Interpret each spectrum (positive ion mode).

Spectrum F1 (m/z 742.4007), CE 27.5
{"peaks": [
  {"mass": 545.311, "h": 100, "label": "C31H45O8+"},
  {"mass": 337.201, "h": 39, "label": "C19H29O5+"},
  {"mass": 283.154, "h": 80, "label": "C15H23O5+"},
  {"mass": 245.154, "h": 24, "label": "C16H21O2+"},
  {"mass": 199.148, "h": 17, "label": "C15H19+"},
  {"mass": 163.112, "h": 20, "label": "C11H15O+"},
  {"mass": 149.096, "h": 14, "label": "C10H13O+"},
  {"mass": 147.080, "h": 15, "label": "C10H11O+"},
  {"mass": 145.101, "h": 21, "label": "C11H13+"},
  {"mass": 133.101, "h": 16, "label": "C10H13+"},
  {"mass": 131.086, "h": 30, "label": "C10H11+"},
  {"mass": 123.081, "h": 22, "label": "C8H11O+"},
  {"mass": 121.101, "h": 43, "label": "C9H13+"},
  {"mass": 119.086, "h": 42, "label": "C9H11+"},
  {"mass": 107.086, "h": 27, "label": "C8H11+"},
  {"mass": 107.049, "h": 20, "label": "C7H7O+"},
  {"mass": 105.070, "h": 32, "label": "C8H9+"},
  {"mass": 97.029, "h": 14, "label": "C5H5O2+"},
  {"mass": 95.086, "h": 37, "label": "C7H11+"},
  {"mass": 93.070, "h": 53, "label": "C7H9+"},
  {"mass": 91.055, "h": 59, "label": "C7H7+"},
  {"mass": 81.071, "h": 49, "label": "C6H9+"},
  {"mass": 81.034, "h": 17, "label": "C5H5O+"},
  {"mass": 79.055, "h": 69, "label": "C6H7+"},
  {"mass": 69.071, "h": 38, "label": "C5H9+"},
  {"mass": 67.055, "h": 46, "label": "C5H7+"},
  {"mass": 55.055, "h": 19, "label": "C4H7+"},
  {"mass": 55.019, "h": 15, "label": "C3H3O+"}
]}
C37H60NO14+; most likely C37H56O14 as [M+NH4]+. No structure assigned.

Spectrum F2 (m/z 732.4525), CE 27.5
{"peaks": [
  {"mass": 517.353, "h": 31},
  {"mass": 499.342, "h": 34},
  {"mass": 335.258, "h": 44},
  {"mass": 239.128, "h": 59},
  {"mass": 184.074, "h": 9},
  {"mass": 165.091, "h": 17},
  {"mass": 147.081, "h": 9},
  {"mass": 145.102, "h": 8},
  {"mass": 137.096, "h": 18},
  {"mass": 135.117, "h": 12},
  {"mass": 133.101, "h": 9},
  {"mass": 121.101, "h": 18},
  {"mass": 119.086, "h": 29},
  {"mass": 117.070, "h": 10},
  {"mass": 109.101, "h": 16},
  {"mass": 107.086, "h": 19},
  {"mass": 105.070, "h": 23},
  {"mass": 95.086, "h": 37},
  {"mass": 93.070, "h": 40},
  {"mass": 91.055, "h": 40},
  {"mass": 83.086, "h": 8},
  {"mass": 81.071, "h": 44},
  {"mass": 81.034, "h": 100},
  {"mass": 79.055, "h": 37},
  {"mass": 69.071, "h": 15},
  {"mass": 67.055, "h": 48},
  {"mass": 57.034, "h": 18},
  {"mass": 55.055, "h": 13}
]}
Low-mass fragments fit 145.102 C11H13+, 137.096 C9H13O+, 135.117 C10H15+, 133.101 C10H13+, 121.101 C9H13+, 119.086 C9H11+, 117.070 C9H9+, 109.101 C8H13+, 107.086 C8H11+, 105.070 C8H9+, 95.086 C7H11+, 93.070 C7H9+, 91.055 C7H7+, 83.086 C6H11+, 81.071 C6H9+.

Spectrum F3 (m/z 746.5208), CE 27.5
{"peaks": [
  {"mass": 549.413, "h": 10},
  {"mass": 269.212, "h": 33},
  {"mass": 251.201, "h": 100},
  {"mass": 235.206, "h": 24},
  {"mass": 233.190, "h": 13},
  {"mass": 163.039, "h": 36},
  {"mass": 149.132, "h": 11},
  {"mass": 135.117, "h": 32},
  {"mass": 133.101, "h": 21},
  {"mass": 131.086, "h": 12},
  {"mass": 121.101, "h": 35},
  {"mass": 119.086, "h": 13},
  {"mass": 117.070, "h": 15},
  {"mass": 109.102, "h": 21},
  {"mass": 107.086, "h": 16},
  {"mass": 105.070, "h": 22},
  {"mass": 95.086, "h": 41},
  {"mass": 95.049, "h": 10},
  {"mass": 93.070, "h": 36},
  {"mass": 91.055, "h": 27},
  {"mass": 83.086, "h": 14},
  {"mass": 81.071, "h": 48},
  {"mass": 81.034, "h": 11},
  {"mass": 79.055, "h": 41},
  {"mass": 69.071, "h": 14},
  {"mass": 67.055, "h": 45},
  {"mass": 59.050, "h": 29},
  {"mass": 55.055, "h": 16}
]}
Low-mass fragments fit 149.132 C11H17+, 135.117 C10H15+, 133.101 C10H13+, 131.086 C10H11+, 121.101 C9H13+, 119.086 C9H11+, 117.070 C9H9+, 109.102 C8H13+, 107.086 C8H11+, 105.070 C8H9+, 95.049 C6H7O+, 93.070 C7H9+, 91.055 C7H7+, 83.086 C6H11+, 81.034 C5H5O+.

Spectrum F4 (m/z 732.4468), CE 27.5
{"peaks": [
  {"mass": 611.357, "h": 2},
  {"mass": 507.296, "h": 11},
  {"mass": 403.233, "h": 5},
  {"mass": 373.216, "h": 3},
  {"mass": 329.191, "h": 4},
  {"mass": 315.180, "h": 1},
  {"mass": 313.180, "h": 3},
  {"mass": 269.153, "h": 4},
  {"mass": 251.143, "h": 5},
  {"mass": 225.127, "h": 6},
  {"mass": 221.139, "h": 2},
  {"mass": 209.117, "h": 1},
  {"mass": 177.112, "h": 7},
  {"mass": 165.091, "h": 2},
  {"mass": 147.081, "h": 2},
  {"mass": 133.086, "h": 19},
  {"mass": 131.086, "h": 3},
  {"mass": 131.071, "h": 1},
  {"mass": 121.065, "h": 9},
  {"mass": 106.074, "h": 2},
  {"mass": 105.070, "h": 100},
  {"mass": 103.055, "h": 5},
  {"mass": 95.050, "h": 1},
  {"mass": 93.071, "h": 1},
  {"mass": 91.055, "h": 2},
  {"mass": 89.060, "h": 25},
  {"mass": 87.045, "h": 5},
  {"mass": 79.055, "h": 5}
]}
Low-mass fragments fit 133.086 C6H13O3+, 121.065 C8H9O+, 105.070 C8H9+, 89.060 C4H9O2+.

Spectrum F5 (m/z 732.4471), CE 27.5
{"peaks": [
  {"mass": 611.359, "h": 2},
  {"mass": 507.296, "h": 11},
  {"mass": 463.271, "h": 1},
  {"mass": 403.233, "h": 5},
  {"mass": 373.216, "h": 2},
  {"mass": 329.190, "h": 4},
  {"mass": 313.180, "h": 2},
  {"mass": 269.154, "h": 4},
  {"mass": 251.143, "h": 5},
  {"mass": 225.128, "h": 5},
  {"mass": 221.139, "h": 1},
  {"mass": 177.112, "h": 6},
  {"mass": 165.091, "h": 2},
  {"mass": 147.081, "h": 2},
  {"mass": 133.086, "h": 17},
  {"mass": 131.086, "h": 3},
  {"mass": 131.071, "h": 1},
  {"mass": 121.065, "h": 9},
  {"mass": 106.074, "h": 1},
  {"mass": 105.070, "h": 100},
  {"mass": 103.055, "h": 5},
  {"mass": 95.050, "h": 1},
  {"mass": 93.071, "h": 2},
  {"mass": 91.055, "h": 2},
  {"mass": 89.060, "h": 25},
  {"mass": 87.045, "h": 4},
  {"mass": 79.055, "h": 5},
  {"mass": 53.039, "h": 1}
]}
Low-mass fragments fit 133.086 C6H13O3+, 121.065 C8H9O+, 105.070 C8H9+, 89.060 C4H9O2+.

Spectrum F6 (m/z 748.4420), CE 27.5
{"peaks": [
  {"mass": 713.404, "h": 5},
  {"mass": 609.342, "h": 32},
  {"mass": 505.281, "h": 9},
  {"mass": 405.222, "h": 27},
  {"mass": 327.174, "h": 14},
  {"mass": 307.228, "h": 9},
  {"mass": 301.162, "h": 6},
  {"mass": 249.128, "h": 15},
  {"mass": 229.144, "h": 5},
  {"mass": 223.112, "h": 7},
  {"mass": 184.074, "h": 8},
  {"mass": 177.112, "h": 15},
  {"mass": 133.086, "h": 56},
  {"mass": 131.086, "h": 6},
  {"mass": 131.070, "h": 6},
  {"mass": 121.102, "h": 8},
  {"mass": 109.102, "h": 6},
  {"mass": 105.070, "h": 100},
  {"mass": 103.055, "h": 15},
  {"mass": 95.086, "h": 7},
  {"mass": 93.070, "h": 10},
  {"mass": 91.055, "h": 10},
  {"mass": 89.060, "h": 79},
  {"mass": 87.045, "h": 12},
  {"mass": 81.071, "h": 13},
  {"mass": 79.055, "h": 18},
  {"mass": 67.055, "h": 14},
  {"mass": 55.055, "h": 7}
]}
Low-mass fragments fit 133.086 C6H13O3+, 131.086 C10H11+, 131.070 C6H11O3+, 121.102 C9H13+, 109.102 C8H13+, 105.070 C8H9+, 103.055 C8H7+, 95.086 C7H11+, 93.070 C7H9+, 91.055 C7H7+, 89.060 C4H9O2+, 79.055 C6H7+. Candidate ion formulas, none certain: C44H62NO9+ 0.37.

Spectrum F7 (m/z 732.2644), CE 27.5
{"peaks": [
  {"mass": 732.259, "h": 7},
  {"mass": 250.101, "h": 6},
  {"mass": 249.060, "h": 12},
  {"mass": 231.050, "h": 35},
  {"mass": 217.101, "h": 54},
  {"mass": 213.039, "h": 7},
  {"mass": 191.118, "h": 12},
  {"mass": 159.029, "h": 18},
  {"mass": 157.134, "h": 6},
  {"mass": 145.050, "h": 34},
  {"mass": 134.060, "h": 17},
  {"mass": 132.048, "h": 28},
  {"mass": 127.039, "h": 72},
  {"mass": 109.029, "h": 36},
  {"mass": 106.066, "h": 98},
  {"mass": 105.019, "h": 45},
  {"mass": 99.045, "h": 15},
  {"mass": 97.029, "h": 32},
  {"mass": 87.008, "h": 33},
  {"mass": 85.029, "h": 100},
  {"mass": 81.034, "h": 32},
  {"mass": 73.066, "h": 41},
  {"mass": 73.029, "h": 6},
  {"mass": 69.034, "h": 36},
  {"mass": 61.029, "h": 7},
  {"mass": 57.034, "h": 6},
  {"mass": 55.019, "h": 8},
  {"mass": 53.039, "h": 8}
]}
Low-mass fragments fit 159.029 C6H7O5+, 157.134 C8H17N2O+, 145.050 C6H9O4+, 127.039 C6H7O3+, 109.029 C6H5O2+, 106.066 C7H8N+, 105.019 C3H5O4+, 99.045 C5H7O2+, 97.029 C5H5O2+, 87.008 C3H3O3+, 85.029 C4H5O2+.

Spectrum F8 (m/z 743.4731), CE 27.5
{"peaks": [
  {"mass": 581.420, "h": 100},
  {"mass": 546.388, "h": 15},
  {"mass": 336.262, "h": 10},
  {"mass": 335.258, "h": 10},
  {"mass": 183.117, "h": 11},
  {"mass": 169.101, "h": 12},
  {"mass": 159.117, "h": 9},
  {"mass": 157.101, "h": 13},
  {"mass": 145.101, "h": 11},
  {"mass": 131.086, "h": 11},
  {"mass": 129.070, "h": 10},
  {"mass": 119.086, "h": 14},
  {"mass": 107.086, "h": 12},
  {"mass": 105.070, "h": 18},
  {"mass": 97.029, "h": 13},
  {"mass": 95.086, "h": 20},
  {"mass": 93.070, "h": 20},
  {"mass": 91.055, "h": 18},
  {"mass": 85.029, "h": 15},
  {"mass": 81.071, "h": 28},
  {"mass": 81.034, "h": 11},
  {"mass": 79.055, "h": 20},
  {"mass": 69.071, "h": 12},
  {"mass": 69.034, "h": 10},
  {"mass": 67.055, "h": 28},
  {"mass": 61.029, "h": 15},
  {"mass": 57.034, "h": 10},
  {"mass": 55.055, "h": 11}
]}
Losses from the precursor: C6H10O5 to 581.420. Candidate ion formulas, none certain: C43H67O10+ 0.59. If right, neutral C43H66O10, [M+H]+. Under C43H67O10+: fragments: 581.420 C37H57O5+, 335.258 C21H35O3+, 183.117 C14H15+, 169.101 C13H13+, 159.117 C12H15+, 157.101 C12H13+, 145.101 C11H13+, 131.086 C10H11+, 129.070 C10H9+, 119.086 C9H11+, 107.086 C8H11+, 105.070 C8H9+, 97.029 C5H5O2+, 95.086 C7H11+, 93.070 C7H9+, 91.055 C7H7+, 85.029 C4H5O2+, 81.071 C6H9+, 81.034 C5H5O+, 79.055 C6H7+, 69.071 C5H9+, 69.034 C4H5O+, 67.055 C5H7+, 61.029 C2H5O2+, 57.034 C3H5O+, 55.055 C4H7+.

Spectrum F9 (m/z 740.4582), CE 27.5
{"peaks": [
  {"mass": 543.368, "h": 76, "label": "C33H51O6+"},
  {"mass": 335.258, "h": 100, "label": "C21H35O3+"},
  {"mass": 283.154, "h": 97, "label": "C15H23O5+"},
  {"mass": 261.221, "h": 19, "label": "C18H29O+"},
  {"mass": 163.112, "h": 21, "label": "C11H15O+"},
  {"mass": 145.101, "h": 23, "label": "C11H13+"},
  {"mass": 135.117, "h": 19, "label": "C10H15+"},
  {"mass": 133.101, "h": 11, "label": "C10H13+"},
  {"mass": 131.086, "h": 14, "label": "C10H11+"},
  {"mass": 121.101, "h": 23, "label": "C9H13+"},
  {"mass": 119.086, "h": 18, "label": "C9H11+"},
  {"mass": 117.070, "h": 15, "label": "C9H9+"},
  {"mass": 109.102, "h": 18, "label": "C8H13+"},
  {"mass": 107.086, "h": 34, "label": "C8H11+"},
  {"mass": 105.070, "h": 22, "label": "C8H9+"},
  {"mass": 95.086, "h": 43, "label": "C7H11+"},
  {"mass": 93.070, "h": 59, "label": "C7H9+"},
  {"mass": 91.055, "h": 31, "label": "C7H7+"},
  {"mass": 83.086, "h": 17, "label": "C6H11+"},
  {"mass": 83.050, "h": 10, "label": "C5H7O+"},
  {"mass": 83.013, "h": 10, "label": "C4H3O2+"},
  {"mass": 81.071, "h": 70, "label": "C6H9+"},
  {"mass": 81.034, "h": 14, "label": "C5H5O+"},
  {"mass": 79.055, "h": 51, "label": "C6H7+"},
  {"mass": 69.071, "h": 13, "label": "C5H9+"},
  {"mass": 67.055, "h": 59, "label": "C5H7+"},
  {"mass": 57.034, "h": 17, "label": "C3H5O+"},
  {"mass": 55.055, "h": 27, "label": "C4H7+"}
]}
Best ion formula, uncertain: C39H66NO12+.

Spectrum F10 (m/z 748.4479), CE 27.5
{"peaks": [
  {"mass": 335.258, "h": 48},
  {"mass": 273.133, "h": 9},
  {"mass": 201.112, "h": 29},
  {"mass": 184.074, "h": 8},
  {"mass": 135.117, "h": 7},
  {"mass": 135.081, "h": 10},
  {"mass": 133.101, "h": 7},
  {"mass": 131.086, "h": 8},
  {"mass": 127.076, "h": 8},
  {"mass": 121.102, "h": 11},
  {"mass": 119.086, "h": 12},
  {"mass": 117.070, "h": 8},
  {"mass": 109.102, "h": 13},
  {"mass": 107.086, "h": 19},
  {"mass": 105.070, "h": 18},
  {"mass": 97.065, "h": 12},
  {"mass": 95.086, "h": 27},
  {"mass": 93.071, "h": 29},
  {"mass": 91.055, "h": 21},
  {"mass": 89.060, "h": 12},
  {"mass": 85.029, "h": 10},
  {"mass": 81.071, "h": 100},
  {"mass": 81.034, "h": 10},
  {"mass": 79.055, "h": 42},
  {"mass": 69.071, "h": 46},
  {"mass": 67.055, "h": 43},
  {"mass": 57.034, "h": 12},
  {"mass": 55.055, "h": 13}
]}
Low-mass fragments fit 135.117 C10H15+, 135.081 C9H11O+, 133.101 C10H13+, 131.086 C10H11+, 127.076 C7H11O2+, 121.102 C9H13+, 119.086 C9H11+, 117.070 C9H9+, 109.102 C8H13+, 107.086 C8H11+, 105.070 C8H9+, 97.065 C6H9O+, 95.086 C7H11+, 93.071 C7H9+, 91.055 C7H7+, 89.060 C4H9O2+, 85.029 C4H5O2+.

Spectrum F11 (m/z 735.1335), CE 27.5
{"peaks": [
  {"mass": 407.076, "h": 17, "label": "C22H15O8+"},
  {"mass": 381.098, "h": 17, "label": "C21H17O7+"},
  {"mass": 379.081, "h": 16, "label": "C21H15O7+"},
  {"mass": 271.024, "h": 11},
  {"mass": 269.044, "h": 8, "label": "C15H9O5+"},
  {"mass": 247.059, "h": 8},
  {"mass": 245.045, "h": 23, "label": "C13H9O5+"},
  {"mass": 231.065, "h": 17, "label": "C13H11O4+"},
  {"mass": 227.034, "h": 9, "label": "C13H7O4+"},
  {"mass": 215.034, "h": 6, "label": "C12H7O4+"},
  {"mass": 213.054, "h": 6, "label": "C13H9O3+"},
  {"mass": 205.050, "h": 16, "label": "C11H9O4+"},
  {"mass": 203.034, "h": 24, "label": "C11H7O4+"},
  {"mass": 199.039, "h": 8, "label": "C12H7O3+"},
  {"mass": 187.039, "h": 11, "label": "C11H7O3+"},
  {"mass": 177.055, "h": 14, "label": "C10H9O3+"},
  {"mass": 175.039, "h": 23, "label": "C10H7O3+"},
  {"mass": 171.044, "h": 6, "label": "C11H7O2+"},
  {"mass": 163.039, "h": 100, "label": "C9H7O3+"},
  {"mass": 147.044, "h": 27, "label": "C9H7O2+"},
  {"mass": 145.029, "h": 17, "label": "C9H5O2+"},
  {"mass": 137.024, "h": 19, "label": "C7H5O3+"},
  {"mass": 135.044, "h": 19, "label": "C8H7O2+"},
  {"mass": 131.049, "h": 8, "label": "C9H7O+"},
  {"mass": 123.044, "h": 6, "label": "C7H7O2+"},
  {"mass": 117.034, "h": 12, "label": "C8H5O+"},
  {"mass": 89.039, "h": 9, "label": "C7H5+"},
  {"mass": 68.998, "h": 13, "label": "C3HO2+"}
]}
Tentatively Phellinstatin, O=c1cc(O)cc(C2c3c(cc(C=Cc4cc(O)c(O)cc4-c4c(O)cc(C=Cc5ccc(O)c(O)c5)oc4=O)oc3=O)OC2c2ccc(O)c(O)c2)o1 (C39H26O15, [M+H]+).
Possible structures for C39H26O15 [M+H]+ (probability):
Phellinstatin, O=c1cc(O)cc(C2c3c(cc(C=Cc4cc(O)c(O)cc4-c4c(O)cc(C=Cc5ccc(O)c(O)c5)oc4=O)oc3=O)OC2c2ccc(O)c(O)c2)o1, p=56%
something else, p=44%

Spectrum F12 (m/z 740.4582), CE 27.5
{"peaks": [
  {"mass": 642.435, "h": 15, "label": "C35H62O10+•"},
  {"mass": 543.368, "h": 39, "label": "C33H51O6+"},
  {"mass": 335.258, "h": 68, "label": "C21H35O3+"},
  {"mass": 283.154, "h": 100, "label": "C15H23O5+"},
  {"mass": 261.222, "h": 14, "label": "C18H29O+"},
  {"mass": 227.128, "h": 9, "label": "C12H19O4+"},
  {"mass": 163.112, "h": 20, "label": "C11H15O+"},
  {"mass": 145.101, "h": 18, "label": "C11H13+"},
  {"mass": 135.117, "h": 19, "label": "C10H15+"},
  {"mass": 131.086, "h": 13, "label": "C10H11+"},
  {"mass": 121.101, "h": 17, "label": "C9H13+"},
  {"mass": 119.086, "h": 14, "label": "C9H11+"},
  {"mass": 117.070, "h": 11, "label": "C9H9+"},
  {"mass": 109.102, "h": 13, "label": "C8H13+"},
  {"mass": 107.086, "h": 24, "label": "C8H11+"},
  {"mass": 105.070, "h": 18, "label": "C8H9+"},
  {"mass": 95.086, "h": 34, "label": "C7H11+"},
  {"mass": 93.070, "h": 47, "label": "C7H9+"},
  {"mass": 91.055, "h": 26, "label": "C7H7+"},
  {"mass": 83.086, "h": 13, "label": "C6H11+"},
  {"mass": 83.050, "h": 11, "label": "C5H7O+"},
  {"mass": 81.071, "h": 45, "label": "C6H9+"},
  {"mass": 81.034, "h": 13, "label": "C5H5O+"},
  {"mass": 79.055, "h": 41, "label": "C6H7+"},
  {"mass": 69.071, "h": 11, "label": "C5H9+"},
  {"mass": 67.055, "h": 42, "label": "C5H7+"},
  {"mass": 57.034, "h": 15, "label": "C3H5O+"},
  {"mass": 55.055, "h": 22, "label": "C4H7+"}
]}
Best ion formula, uncertain: C39H66NO12+.

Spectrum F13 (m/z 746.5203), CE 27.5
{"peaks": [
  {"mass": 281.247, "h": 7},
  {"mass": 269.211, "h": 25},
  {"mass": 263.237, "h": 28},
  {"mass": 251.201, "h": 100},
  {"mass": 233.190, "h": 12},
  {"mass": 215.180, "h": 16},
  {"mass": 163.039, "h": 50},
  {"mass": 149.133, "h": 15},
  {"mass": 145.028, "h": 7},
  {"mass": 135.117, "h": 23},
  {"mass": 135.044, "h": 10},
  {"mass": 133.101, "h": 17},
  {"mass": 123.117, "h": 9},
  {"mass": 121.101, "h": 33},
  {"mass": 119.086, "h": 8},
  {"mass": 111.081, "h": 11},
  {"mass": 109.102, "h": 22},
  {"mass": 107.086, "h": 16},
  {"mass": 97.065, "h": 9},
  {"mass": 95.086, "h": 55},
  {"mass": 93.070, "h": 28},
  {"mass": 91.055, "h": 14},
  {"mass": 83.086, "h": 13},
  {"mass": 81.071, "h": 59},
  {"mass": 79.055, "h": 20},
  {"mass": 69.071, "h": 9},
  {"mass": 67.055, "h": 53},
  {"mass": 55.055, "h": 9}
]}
Candidate ion formulas, none certain: C43H72NO9+ 0.71. If right, neutral C43H71NO9, [M+H]+. Under C43H72NO9+: fragment formulas: 281.247 C18H33O2+, 269.211 C16H29O3+, 263.237 C18H31O+, 251.201 C16H27O2+, 233.190 C16H25O+, 215.180 C16H23+, 163.039 C9H7O3+, 149.133 C11H17+, 145.028 C9H5O2+, 135.117 C10H15+, 135.044 C8H7O2+, 133.101 C10H13+, 123.117 C9H15+, 121.101 C9H13+, 119.086 C9H11+, 111.081 C7H11O+, 109.102 C8H13+, 107.086 C8H11+, 97.065 C6H9O+, 95.086 C7H11+, 93.070 C7H9+, 91.055 C7H7+, 83.086 C6H11+, 81.071 C6H9+, 79.055 C6H7+, 69.071 C5H9+, 67.055 C5H7+, 55.055 C4H7+.

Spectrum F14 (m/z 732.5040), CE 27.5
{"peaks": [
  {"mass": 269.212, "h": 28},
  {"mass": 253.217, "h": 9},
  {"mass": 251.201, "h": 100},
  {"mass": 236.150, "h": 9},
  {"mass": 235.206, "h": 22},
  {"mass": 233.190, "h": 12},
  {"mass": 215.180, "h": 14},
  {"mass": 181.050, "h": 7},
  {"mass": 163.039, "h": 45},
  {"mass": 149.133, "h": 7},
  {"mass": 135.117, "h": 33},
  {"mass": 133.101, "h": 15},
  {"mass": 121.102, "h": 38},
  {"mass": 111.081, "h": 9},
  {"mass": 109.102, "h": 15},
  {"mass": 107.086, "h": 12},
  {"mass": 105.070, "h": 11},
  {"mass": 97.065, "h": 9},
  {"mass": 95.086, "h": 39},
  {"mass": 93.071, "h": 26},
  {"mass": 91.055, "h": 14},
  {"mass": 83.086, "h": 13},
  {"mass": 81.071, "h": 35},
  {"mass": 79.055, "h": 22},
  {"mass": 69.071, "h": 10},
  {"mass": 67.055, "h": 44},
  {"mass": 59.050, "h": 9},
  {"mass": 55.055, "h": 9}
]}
Low-mass fragments fit 149.133 C11H17+, 135.117 C10H15+, 133.101 C10H13+, 121.102 C9H13+, 111.081 C7H11O+, 109.102 C8H13+, 107.086 C8H11+, 105.070 C8H9+, 97.065 C6H9O+, 95.086 C7H11+, 93.071 C7H9+, 91.055 C7H7+.

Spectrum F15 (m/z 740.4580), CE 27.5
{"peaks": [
  {"mass": 457.367, "h": 81, "label": "C30H49O3+"},
  {"mass": 439.357, "h": 41, "label": "C30H47O2+"},
  {"mass": 237.148, "h": 24, "label": "C14H21O3+"},
  {"mass": 219.210, "h": 26, "label": "C16H27+"},
  {"mass": 219.138, "h": 79, "label": "C14H19O2+"},
  {"mass": 205.195, "h": 27, "label": "C15H25+"},
  {"mass": 201.128, "h": 42, "label": "C14H17O+"},
  {"mass": 191.180, "h": 21, "label": "C14H23+"},
  {"mass": 163.148, "h": 31, "label": "C12H19+"},
  {"mass": 149.133, "h": 41, "label": "C11H17+"},
  {"mass": 147.117, "h": 23, "label": "C11H15+"},
  {"mass": 137.133, "h": 20, "label": "C10H17+"},
  {"mass": 135.117, "h": 38, "label": "C10H15+"},
  {"mass": 133.101, "h": 23, "label": "C10H13+"},
  {"mass": 127.039, "h": 32, "label": "C6H7O3+"},
  {"mass": 123.117, "h": 43, "label": "C9H15+"},
  {"mass": 121.101, "h": 35, "label": "C9H13+"},
  {"mass": 109.102, "h": 95, "label": "C8H13+"},
  {"mass": 107.086, "h": 45, "label": "C8H11+"},
  {"mass": 105.070, "h": 22, "label": "C8H9+"},
  {"mass": 105.019, "h": 32, "label": "C3H5O4+"},
  {"mass": 95.086, "h": 100, "label": "C7H11+"},
  {"mass": 93.070, "h": 39, "label": "C7H9+"},
  {"mass": 85.029, "h": 39, "label": "C4H5O2+"},
  {"mass": 83.086, "h": 22, "label": "C6H11+"},
  {"mass": 81.071, "h": 64, "label": "C6H9+"},
  {"mass": 69.071, "h": 23, "label": "C5H9+"},
  {"mass": 67.055, "h": 37, "label": "C5H7+"}
]}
Best ion formula, uncertain: C39H66NO12+.

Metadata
Species named by the depositors: Adiantum capillus-veneris
Mass spectrometer: Q Exactive
Study: Reference metabolome of Adiantum capillus-veneris, several tissues, redundant spectra removed
